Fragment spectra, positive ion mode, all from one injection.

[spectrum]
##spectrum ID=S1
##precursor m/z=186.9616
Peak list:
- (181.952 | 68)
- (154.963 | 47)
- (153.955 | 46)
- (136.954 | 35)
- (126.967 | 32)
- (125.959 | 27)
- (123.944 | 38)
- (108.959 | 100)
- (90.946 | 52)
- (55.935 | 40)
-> Reads as inorganic or metal-containing ion. tR 19 s.

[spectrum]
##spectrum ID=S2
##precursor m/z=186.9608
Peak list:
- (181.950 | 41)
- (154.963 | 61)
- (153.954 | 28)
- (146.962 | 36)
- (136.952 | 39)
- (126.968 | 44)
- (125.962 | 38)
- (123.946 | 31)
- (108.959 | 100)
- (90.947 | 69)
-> Reads as inorganic or metal-containing ion. tR 21 s.

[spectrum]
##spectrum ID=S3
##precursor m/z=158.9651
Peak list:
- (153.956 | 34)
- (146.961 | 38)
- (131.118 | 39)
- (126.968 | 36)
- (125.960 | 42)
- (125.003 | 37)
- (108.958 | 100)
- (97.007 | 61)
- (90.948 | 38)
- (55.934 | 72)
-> Reads as inorganic or metal-containing ion. tR 22 s.

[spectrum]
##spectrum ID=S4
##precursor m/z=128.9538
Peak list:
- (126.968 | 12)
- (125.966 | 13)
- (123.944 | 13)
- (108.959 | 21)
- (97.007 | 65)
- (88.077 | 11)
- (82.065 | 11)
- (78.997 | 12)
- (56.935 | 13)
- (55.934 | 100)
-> Reads as inorganic or metal-containing ion. tR 23 s.

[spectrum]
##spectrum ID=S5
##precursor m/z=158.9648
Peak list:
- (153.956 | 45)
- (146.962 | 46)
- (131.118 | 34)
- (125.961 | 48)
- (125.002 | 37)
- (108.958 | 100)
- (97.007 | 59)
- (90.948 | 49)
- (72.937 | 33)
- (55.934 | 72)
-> Reads as inorganic or metal-containing ion. tR 23 s.

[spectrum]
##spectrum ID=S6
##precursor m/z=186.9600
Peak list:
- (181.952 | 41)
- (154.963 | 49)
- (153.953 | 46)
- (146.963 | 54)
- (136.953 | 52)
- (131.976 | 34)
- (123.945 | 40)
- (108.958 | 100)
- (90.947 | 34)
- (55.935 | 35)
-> Reads as inorganic or metal-containing ion. tR 24 s.

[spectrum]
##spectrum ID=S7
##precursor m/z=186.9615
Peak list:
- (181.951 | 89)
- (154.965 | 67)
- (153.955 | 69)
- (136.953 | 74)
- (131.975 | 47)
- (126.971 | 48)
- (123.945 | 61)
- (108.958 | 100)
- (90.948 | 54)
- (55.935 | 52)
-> Reads as inorganic or metal-containing ion. tR 27 s.

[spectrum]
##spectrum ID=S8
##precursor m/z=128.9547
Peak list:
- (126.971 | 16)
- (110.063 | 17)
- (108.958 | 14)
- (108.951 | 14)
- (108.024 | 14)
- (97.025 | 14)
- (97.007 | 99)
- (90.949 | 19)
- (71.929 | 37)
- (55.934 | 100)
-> Reads as inorganic or metal-containing ion. This scan alone may not settle the call. tR 27 s.

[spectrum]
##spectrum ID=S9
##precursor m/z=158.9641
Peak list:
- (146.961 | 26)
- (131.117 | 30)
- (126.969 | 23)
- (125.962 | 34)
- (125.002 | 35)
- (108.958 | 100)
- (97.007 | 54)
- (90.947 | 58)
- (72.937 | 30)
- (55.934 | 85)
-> Reads as inorganic or metal-containing ion. tR 28 s.

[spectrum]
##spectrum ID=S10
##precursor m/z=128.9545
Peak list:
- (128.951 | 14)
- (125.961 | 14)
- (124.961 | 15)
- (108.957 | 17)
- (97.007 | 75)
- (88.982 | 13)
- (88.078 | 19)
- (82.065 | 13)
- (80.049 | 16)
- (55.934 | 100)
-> Reads as inorganic or metal-containing ion. This scan alone may not settle the call. tR 29 s.

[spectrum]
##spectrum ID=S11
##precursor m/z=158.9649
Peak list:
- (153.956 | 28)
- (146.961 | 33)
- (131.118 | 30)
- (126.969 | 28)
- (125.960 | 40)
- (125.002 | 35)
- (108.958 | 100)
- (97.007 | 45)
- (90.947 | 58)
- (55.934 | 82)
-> Reads as inorganic or metal-containing ion. tR 29 s.

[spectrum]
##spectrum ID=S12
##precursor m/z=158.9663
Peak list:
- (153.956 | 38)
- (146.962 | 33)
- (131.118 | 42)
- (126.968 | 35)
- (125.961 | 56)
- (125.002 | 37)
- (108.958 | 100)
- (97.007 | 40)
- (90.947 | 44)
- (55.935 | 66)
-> Reads as inorganic or metal-containing ion. tR 31 s.

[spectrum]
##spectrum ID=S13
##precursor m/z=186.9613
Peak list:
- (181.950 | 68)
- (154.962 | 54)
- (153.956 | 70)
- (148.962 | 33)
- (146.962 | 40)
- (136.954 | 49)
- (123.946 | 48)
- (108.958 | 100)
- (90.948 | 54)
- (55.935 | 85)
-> Reads as inorganic or metal-containing ion. This scan alone may not settle the call. tR 33 s.

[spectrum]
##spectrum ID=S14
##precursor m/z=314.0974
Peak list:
- (314.093 | 5) (C11H16N5O4S+ precursor)
- (296.082 | 3)
- (178.072 | 4)
- (164.057 | 11) (C6H6N5O+ loss of C5H10O3S)
- (137.065 | 6)
- (136.062 | 100) (C5H6N5+ loss of C6H10O4S)
- (119.036 | 2)
- (98.032 | 2)
- (97.029 | 44) (C5H5O2+)
-> Ion C11H16N5O4S+, likely [M+H]+ of C11H15N5O4S; structure open. tR 43 s.

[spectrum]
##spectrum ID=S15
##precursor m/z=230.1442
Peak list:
- (228.123 | 14)
- (212.128 | 6) (C11H18NO3+ loss of H2O)
- (166.086 | 4)
- (115.095 | 6)
- (114.091 | 100) (C6H12NO+ loss of C5H8O3)
- (97.085 | 3)
- (96.081 | 32) (C6H10N+ loss of C5H10O4)
- (69.070 | 6) (C5H9+ loss of C6H11NO4)
- (55.054 | 8) (C4H7+ loss of C7H13NO4)
-> Ion C11H20NO4+, likely [M+H]+ of C11H19NO4; structure open. tR 44 s.

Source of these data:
Organism or sample type: Salinispora arenicola
Acquired on: QToF Bruker Impact 2
Sample: medium: A1 solid agar medium; time: 14 days; strain: SH-78; setting: solid culture; extract: ethyl acetate; material: culture extract
Study: Salinispora Arenicola Culture Solide 14 jours Acetate
Repository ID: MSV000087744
